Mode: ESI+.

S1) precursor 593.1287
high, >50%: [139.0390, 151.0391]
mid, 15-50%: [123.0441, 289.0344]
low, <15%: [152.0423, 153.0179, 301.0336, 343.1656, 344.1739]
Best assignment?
Ion formula probably C30H25O13+. Estimated probability 0.79. Retention time: 3.2 min.
Fragment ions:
- 301.0336: C15H9O7+
- 289.0344: C14H9O7+
- 153.0179: C7H5O4+
- 151.0391: C8H7O3+
- 139.0390: C7H7O3+
- 123.0441: C7H7O2+
Ranked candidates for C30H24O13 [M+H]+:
- O=C1c2c(O)cc(O)c(C3c4c(O)cc(O)cc4OC(c4ccc(O)c(O)c4)C3O)c2OC(c2ccc(O)c(O)c2)C1O 8%
- Catechin-(2'->2')-taxifolin, O=C1c2c(O)cc(O)cc2OC(c2ccc(O)c(O)c2-c2c(C3Oc4cc(O)cc(O)c4CC3O)ccc(O)c2O)C1O 5%
- O=C1c2c(cc(O)c(C3c4c(O)cc(O)cc4OC(c4ccc(O)c(O)c4)C3O)c2O)OC(c2ccc(O)c(O)c2)C1O 4%
- something else 83%

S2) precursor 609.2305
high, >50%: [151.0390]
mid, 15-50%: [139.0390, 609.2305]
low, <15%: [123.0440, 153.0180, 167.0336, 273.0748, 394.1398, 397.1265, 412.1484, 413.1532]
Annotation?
Likely formula C31H38O11 ([M+Na]+, ion C31H38NaO11+). A better scan would help confirm this. Estimated probability 0.89. Retention time: 3.2 min.
Fragment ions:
- 609.2305: precursor
- 412.1484: C21H25NaO7+•
- 167.0336: C8H7O4+
- 153.0180: C7H5O4+
- 151.0390: C8H7O3+
- 139.0390: C7H7O3+
- 123.0440: C7H7O2+
Ranked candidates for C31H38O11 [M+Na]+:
- COc1cc(C(O)C(CO)Oc2c(OC)cc(C3Oc4c(OC)cc(CCCO)cc4C3CO)cc2OC)ccc1O 10%
- COc1cc(CC2COC(c3cc(OC)c(OC(CO)C(O)c4ccc(O)c(OC)c4)c(OC)c3)C2CO)ccc1O 5%
- something else 85%

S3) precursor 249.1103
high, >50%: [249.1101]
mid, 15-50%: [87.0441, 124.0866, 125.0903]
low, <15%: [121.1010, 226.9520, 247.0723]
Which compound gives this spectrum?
Ion formula probably C12H18NaO4+. A better scan would help confirm this. Estimated probability 0.76. Retention time: 3.3 min.
Fragment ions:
- 249.1101: precursor
- 121.1010: C9H13+
- 87.0441: C4H7O2+

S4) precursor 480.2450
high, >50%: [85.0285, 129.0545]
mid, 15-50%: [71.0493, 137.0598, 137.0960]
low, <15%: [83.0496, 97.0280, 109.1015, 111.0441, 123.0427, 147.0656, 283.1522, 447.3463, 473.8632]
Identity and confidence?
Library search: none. No confident formula. Fragments with one fitting formula: 109.1015 C8H13+, 85.0285 C4H5O2+, 83.0496 C5H7O+, 71.0493 C4H7O+. Retention time: 3.2 min.

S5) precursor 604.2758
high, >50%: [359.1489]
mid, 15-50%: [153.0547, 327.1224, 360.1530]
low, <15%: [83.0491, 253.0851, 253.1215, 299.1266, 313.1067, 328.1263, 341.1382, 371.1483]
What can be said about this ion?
Ion formula probably C31H42NO11+. This ion alone may not settle the call. Estimated probability 0.56. Retention time: 3.2 min.
Fragment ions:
- 371.1483: C21H23O6+
- 359.1489: C20H23O6+
- 341.1382: C20H21O5+
- 327.1224: C19H19O5+
- 313.1067: C18H17O5+
- 299.1266: C18H19O4+
- 253.1215: C17H17O2+
- 253.0851: C16H13O3+
- 153.0547: C8H9O3+
- 83.0491: C5H7O+

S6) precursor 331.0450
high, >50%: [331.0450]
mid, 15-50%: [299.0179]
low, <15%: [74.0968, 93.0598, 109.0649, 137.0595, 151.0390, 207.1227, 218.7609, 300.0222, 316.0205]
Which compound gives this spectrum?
Ion formula probably C16H11O8+. Estimated probability 0.82. Retention time: 3.3 min.
Fragment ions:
- 331.0450: precursor
- 316.0205: C15H8O8+•
- 151.0390: C8H7O3+

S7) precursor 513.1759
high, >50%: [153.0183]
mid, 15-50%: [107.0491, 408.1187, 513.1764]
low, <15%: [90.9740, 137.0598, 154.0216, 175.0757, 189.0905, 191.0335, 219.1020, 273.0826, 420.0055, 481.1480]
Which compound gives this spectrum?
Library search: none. Tentative formulas, best first: C27H29O10+ (81% of fragment height). If C27H29O10+: assigned ions: 481.1480 C26H25O9+, 219.1020 C13H15O3+, 191.0335 C10H7O4+, 189.0905 C12H13O2+, 153.0183 C7H5O4+, 137.0598 C8H9O2+, 107.0491 C7H7O+. Retention time: 3.2 min.

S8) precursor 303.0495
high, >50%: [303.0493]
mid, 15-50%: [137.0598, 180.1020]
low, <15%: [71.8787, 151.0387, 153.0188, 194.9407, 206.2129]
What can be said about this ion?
Ion formula probably C15H11O7+. Retention time: 3.3 min.

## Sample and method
Source: Mus musculus
Instrument: Q Exactive
Preparation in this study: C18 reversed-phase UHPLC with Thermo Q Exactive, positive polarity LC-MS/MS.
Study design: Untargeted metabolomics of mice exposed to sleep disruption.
Strain: C57BL/6N
Treatment: sleep disruption (group not specified)
Method: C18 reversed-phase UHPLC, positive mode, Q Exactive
Data set: ONR MouseStudy
